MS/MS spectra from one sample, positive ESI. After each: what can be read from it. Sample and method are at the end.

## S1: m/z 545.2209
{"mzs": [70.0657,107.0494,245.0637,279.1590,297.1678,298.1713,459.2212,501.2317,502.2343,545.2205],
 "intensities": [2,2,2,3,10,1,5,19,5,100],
 "annotation": ["","C7H7O+","C8H14NaO7+","","C14H26NaO5+","","C20H36NaO10+ loss of C3H2O3","C22H38NaO11+ loss of CO2","","C23H38NaO13+ (precursor)"]}
Annotation: Likely formula C23H38O13 ([M+Na]+, ion C23H38NaO13+). Confidence 0.81. It comes off at 600 s.

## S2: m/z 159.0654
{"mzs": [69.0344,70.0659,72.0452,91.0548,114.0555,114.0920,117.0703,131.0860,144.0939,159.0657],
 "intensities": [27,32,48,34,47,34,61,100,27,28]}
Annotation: Small ions: 114.0555 C5H8NO2+, 91.0548 C7H7+. Often a marker: 91.0548 (benzyl or tropylium); isomers are possible. It comes off at 600 s.

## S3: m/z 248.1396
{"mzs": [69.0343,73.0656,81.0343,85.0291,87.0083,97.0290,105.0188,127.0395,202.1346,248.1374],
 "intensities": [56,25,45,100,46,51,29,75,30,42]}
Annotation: Neutral losses: CH2O2 to 202.1346. Small ions: 97.0290 C5H5O2+, 85.0291 C4H5O2+, 81.0343 C5H5O+. It comes off at 601 s.

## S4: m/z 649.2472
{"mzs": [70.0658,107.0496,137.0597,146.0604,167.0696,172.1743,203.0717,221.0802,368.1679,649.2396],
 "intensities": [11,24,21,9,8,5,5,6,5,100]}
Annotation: Small ions: 146.0604 C9H8NO+, 107.0496 C7H7O+, 70.0658 C4H8N+. Often a marker: 70.0658 (proline immonium); isomers are possible. It comes off at 601 s.

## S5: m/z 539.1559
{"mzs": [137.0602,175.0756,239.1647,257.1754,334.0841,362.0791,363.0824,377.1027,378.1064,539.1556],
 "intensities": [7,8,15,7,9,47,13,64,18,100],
 "annotation": ["C8H9O2+","C11H11O2+","","","C20H14O5+•","C21H14O6+•","","C22H17O6+ loss of C6H10O5","","C28H27O11+ (precursor)"]}
Annotation: Ion formula probably C28H27O11+. Confidence 0.59. It comes off at 601 s.

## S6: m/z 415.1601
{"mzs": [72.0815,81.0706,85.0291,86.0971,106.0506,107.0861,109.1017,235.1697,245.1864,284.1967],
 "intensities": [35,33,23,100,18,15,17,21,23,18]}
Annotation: Small ions: 109.1017 C8H13+, 107.0861 C8H11+, 106.0506 C3H8NO3+, 86.0971 C5H12N+, 85.0291 C4H5O2+, 81.0706 C6H9+, 72.0815 C4H10N+. Often a marker: 86.0971 (leucine or isoleucine immonium); isomers are possible. It comes off at 601 s.

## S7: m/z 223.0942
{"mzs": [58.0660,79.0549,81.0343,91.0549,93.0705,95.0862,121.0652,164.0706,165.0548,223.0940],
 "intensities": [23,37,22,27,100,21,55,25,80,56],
 "annotation": ["","C6H7+ loss of C4H9NaO4","C5H5O+ loss of C5H11NaO3","C7H7+ loss of C3H9NaO4","C7H9+ loss of C3H7NaO4","C7H11+ loss of C3H5NaO4","C8H9O+ loss of C2H7NaO3","","","C10H16NaO4+ (precursor)"]}
Annotation: Ion formula probably C10H16NaO4+. Confidence 0.65. It comes off at 603 s.

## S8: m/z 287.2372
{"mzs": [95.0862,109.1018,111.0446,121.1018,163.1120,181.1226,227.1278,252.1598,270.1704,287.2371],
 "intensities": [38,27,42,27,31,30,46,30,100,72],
 "annotation": ["C7H11+ loss of C13H20O","C8H13+ loss of C12H18O","","C9H13+ loss of C11H18O","C11H15O+ loss of C9H16","","","","","C20H31O+ (precursor)"]}
Annotation: Ion formula C20H31O+; adduct and structure open. Confidence 0.93. It comes off at 603 s.

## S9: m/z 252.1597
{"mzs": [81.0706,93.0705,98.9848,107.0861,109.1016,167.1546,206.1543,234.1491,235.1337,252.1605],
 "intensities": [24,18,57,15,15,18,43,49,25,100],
 "annotation": ["C6H9+ loss of C8H13NO3","C7H9+ loss of C7H13NO3","","C8H11+ loss of C6H11NO3","C8H13+ loss of C6H9NO3","","C13H20NO+ loss of CH2O2","C14H20NO2+ loss of H2O","C14H19O3+ loss of NH3","C14H22NO3+ (precursor)"]}
Annotation: Ion formula C14H22NO3+; adduct and structure open. Confidence 0.98. It comes off at 603 s.

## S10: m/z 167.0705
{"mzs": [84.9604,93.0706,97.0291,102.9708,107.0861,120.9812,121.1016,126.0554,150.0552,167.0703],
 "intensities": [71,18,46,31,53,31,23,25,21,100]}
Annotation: Likely formula C9H10O3 ([M+H]+, ion C9H11O3+). It comes off at 603 s.

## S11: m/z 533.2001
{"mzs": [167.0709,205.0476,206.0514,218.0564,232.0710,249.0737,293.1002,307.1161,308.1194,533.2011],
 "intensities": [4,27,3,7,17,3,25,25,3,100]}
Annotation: Small ions: 167.0709 C9H11O3+. It comes off at 604 s.

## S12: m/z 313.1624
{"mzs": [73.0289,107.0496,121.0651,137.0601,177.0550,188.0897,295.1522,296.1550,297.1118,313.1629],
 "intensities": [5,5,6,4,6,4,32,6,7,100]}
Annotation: Neutral losses: H2O to 295.1522. Small ions: 121.0651 C8H9O+, 107.0496 C7H7O+, 73.0289 C3H5O2+. Formula candidates: C14H26NaO6+ (62% of fragment height); C20H25OS+ (44% of fragment height). It comes off at 604 s.

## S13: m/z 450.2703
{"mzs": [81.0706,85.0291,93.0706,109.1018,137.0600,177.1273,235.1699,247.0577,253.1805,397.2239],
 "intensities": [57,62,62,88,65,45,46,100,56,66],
 "annotation": ["C6H9+","C4H5O2+","C7H9+","C8H13+","C8H9O2+","C12H17O+","C15H23O2+","","C15H25O3+ loss of C6H15NO6","C21H33O7+ loss of 2 H2O + NH3"]}
Annotation: Ion formula C21H40NO9+; adduct and structure open. Confidence 0.94. It comes off at 604 s.

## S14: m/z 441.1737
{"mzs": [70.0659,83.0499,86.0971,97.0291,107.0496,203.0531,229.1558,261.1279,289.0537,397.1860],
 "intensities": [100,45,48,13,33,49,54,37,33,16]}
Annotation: Neutral losses: CO2 to 397.1860. Small ions: 107.0496 C7H7O+, 97.0291 C5H5O2+, 86.0971 C5H12N+, 83.0499 C5H7O+, 70.0659 C4H8N+. Often a marker: 86.0971 (leucine or isoleucine immonium), 70.0659 (proline immonium); isomers are possible. It comes off at 604 s.

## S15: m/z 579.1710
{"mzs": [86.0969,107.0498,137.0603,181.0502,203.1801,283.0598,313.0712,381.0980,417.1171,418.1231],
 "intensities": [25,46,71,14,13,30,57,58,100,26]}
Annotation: Small ions: 137.0603 C8H9O2+, 107.0498 C7H7O+, 86.0969 C5H12N+. Often a marker: 86.0969 (leucine or isoleucine immonium); isomers are possible. It comes off at 605 s.

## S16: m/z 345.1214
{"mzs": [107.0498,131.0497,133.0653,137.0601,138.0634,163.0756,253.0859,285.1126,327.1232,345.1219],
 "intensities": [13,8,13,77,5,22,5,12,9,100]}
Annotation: Small ions: 107.0498 C7H7O+. Formula candidates: C14H22N2O6P+ (66% of fragment height). It comes off at 606 s.

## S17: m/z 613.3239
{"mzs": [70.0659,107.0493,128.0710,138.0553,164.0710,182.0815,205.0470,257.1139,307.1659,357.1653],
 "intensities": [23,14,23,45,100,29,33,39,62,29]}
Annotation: The ion at 307.1659 would be the monomer if this is a proton-bound dimer. Small ions: 138.0553 C7H8NO2+, 128.0710 C6H10NO2+, 107.0493 C7H7O+, 70.0659 C4H8N+. Often a marker: 70.0659 (proline immonium); isomers are possible. It comes off at 607 s.

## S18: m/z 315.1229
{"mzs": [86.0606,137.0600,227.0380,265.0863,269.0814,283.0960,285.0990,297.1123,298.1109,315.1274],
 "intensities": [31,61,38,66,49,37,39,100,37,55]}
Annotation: Neutral losses: H2O to 297.1123, C2H6O to 269.0814. Small ions: 86.0606 C4H8NO+. It comes off at 607 s.

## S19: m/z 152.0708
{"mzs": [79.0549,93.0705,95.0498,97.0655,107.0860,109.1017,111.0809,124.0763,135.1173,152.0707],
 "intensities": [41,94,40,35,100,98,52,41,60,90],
 "annotation": ["C6H7+ loss of C2H3NO2","C7H9+ loss of CHNO2","C6H7O+ loss of C2H3NO","C6H9O+ loss of C2HNO","","","","C7H10NO+ loss of CO","","C8H10NO2+ (precursor)"]}
Annotation: Ion formula C8H10NO2+; adduct and structure open. Confidence 0.99. It comes off at 607 s.

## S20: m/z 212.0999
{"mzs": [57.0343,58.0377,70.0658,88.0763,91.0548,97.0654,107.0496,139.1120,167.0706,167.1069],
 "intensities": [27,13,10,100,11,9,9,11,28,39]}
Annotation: Ion formula probably C11H15O4+. The selected precursor is its M+1 isotope peak. Confidence 0.68. It comes off at 607 s.

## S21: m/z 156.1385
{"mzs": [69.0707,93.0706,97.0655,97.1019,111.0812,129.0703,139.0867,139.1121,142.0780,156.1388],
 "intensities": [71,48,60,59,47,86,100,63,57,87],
 "annotation": ["C5H9+ loss of C4H9NO","C7H9+ loss of C2H9NO","C6H9O+ loss of C3H9N","C7H13+ loss of C2H5NO","C7H11O+ loss of C2H7N","","","C9H15O+ loss of NH3","","C9H18NO+ (precursor)"]}
Annotation: Ion formula C9H18NO+; adduct and structure open. Confidence 0.94. It comes off at 609 s.

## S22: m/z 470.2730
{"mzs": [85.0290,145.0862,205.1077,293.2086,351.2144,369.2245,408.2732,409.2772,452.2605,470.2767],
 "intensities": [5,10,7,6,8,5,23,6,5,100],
 "annotation": ["C4H5O2+","C7H13O3+","C9H17O5+","","","","C21H39NNaO5+ loss of CH2O3","","","C22H41NNaO8+ (precursor)"]}
Annotation: Likely formula C22H41NO8 ([M+Na]+, ion C22H41NNaO8+). Confidence 0.81. It comes off at 609 s.

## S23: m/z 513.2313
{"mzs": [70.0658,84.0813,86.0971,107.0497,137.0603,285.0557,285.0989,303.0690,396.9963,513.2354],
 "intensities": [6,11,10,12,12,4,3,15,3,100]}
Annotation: Small ions: 137.0603 C8H9O2+, 107.0497 C7H7O+, 86.0971 C5H12N+, 84.0813 C5H10N+, 70.0658 C4H8N+. Often a marker: 86.0971 (leucine or isoleucine immonium), 84.0813 (lysine or pipecolate immonium), 70.0658 (proline immonium); isomers are possible. It comes off at 610 s.

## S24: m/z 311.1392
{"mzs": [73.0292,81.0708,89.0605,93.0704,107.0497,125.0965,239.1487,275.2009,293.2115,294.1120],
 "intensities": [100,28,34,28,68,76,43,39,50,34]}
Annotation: Small ions: 125.0965 C8H13O+, 107.0497 C7H7O+, 93.0704 C7H9+, 89.0605 C4H9O2+. Often a marker: 89.0605 (polyethylene glycol unit); isomers are possible. It comes off at 610 s.

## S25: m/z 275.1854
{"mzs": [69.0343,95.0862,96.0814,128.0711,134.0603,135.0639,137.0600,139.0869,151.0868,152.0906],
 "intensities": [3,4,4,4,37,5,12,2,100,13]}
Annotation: Ion formula probably C14H27O5+. This scan alone may not settle the call. Much of the strong signal is not assigned to this ion. It comes off at 611 s.

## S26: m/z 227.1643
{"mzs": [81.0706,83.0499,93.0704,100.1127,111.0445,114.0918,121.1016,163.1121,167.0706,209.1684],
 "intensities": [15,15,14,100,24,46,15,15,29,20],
 "annotation": ["C6H9+ loss of C7H14O3","C5H7O+ loss of C8H16O2","C7H9+ loss of C6H14O3","","C6H7O2+ loss of C7H16O","","C9H13+ loss of C4H10O3","C11H15O+ loss of C2H8O2","",""]}
Annotation: Likely formula C13H22O3 ([M+H]+, ion C13H23O3+). Confidence 0.73. It comes off at 611 s.

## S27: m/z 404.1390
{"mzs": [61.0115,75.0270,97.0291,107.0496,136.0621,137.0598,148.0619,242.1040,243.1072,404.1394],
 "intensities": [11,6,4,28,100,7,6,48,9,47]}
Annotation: Small ions: 136.0621 C5H6N5+, 107.0496 C7H7O+. Often a marker: 136.0621 (protonated adenine); isomers are possible. Formula candidates: C18H22N5O4S+ (72% of fragment height). It comes off at 611 s.

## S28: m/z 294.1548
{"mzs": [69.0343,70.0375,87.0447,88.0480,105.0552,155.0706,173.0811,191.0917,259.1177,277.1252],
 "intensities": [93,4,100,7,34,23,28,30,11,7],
 "annotation": ["C4H5O+","","C4H7O2+","","C4H9O3+ loss of C8H15NO4","C8H11O3+ loss of C4H13NO4","C8H13O4+ loss of C4H11NO3","C8H15O5+ loss of C4H9NO2","C12H19O6+ loss of H2O + NH3",""]}
Annotation: Likely 3R-[3R-(3R-Hydroxybutyryloxy)-butyryloxy)buteric acid, CC(O)CC(=O)OC(C)CC(=O)OC(C)CC(=O)O (C12H20O7, [M+NH4]+). Confidence 0.71. It comes off at 611 s.
Ranked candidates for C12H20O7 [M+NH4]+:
  0.71 3R-[3R-(3R-Hydroxybutyryloxy)-butyryloxy)buteric acid, CC(O)CC(=O)OC(C)CC(=O)OC(C)CC(=O)O
  0.04 2-[3-(4-hydroxybutanoyloxy)butanoyloxy]butanoic acid, CCC(OC(=O)CC(C)OC(=O)CCCO)C(=O)O
  0.25 not listed

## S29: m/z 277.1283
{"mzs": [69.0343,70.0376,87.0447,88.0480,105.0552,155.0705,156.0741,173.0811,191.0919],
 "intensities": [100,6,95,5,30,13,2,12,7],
 "annotation": ["C4H5O+","","C4H7O2+ loss of C8H14O5","","C4H9O3+ loss of C8H12O4","C8H11O3+ loss of C4H10O4","","C8H13O4+ loss of C4H8O3","C8H15O5+ loss of C4H6O2"]}
Annotation: Likely 3R-[3R-(3R-Hydroxybutyryloxy)-butyryloxy)buteric acid, CC(O)CC(=O)OC(C)CC(=O)OC(C)CC(=O)O (C12H20O7, [M+H]+). Likely class: Carboxylic acids and derivatives. Confidence 0.76. It comes off at 612 s.
Ranked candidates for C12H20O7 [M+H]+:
  0.76 3R-[3R-(3R-Hydroxybutyryloxy)-butyryloxy)buteric acid, CC(O)CC(=O)OC(C)CC(=O)OC(C)CC(=O)O
  0.24 not listed

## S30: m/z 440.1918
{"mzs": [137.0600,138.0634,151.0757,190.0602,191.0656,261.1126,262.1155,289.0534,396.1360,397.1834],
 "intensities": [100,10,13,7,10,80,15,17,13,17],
 "annotation": ["C8H9O2+","","C9H11O2+","","","C15H17O4+ loss of C6H13NO5","","","",""]}
Annotation: Tentatively COc1cc(CCc2cc(O)cc(OC3OC(CO)C(O)C(O)C3O)c2)ccc1O or a related isomer (C21H26O9, [M+NH4]+). Confidence 0.52. It comes off at 612 s.

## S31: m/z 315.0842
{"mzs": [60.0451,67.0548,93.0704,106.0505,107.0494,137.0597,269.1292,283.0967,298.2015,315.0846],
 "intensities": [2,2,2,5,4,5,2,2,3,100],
 "annotation": ["","C5H7+","C7H9+","","C7H7O+","C8H9O2+ loss of C7H7NaO4","","","","C15H16NaO6+ (precursor)"]}
Annotation: Likely formula C15H16O6 ([M+Na]+, ion C15H16NaO6+). Confidence 0.92. It comes off at 612 s.

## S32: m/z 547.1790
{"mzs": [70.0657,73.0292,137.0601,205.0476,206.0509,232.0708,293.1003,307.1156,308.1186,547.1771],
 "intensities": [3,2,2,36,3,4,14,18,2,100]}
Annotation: Small ions: 70.0657 C4H8N+. It comes off at 612 s.

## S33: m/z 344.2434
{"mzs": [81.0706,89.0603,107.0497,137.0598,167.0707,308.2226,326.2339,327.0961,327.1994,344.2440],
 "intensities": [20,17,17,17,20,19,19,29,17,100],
 "annotation": ["C6H9+","","C7H7O+","C8H9O2+","C9H11O3+ loss of C9H23NO2","C18H30NO3+ loss of 2 H2O","C18H32NO4+ loss of H2O","","","C18H34NO5+ (precursor)"]}
Annotation: Likely formula C18H33NO5 ([M+H]+, ion C18H34NO5+). Confidence 0.77. It comes off at 613 s.

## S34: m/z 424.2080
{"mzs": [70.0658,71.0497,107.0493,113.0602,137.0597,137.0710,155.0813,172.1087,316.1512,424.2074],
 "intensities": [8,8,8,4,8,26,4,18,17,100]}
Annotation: Small ions: 172.1087 C7H14N3O2+, 113.0602 C6H9O2+, 107.0493 C7H7O+, 71.0497 C4H7O+, 70.0658 C4H8N+. Often a marker: 70.0658 (proline immonium); isomers are possible. It comes off at 613 s.

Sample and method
Species: Cyrtopodium glutiniferum
Acquired on: Q Exactive Plus
Preparation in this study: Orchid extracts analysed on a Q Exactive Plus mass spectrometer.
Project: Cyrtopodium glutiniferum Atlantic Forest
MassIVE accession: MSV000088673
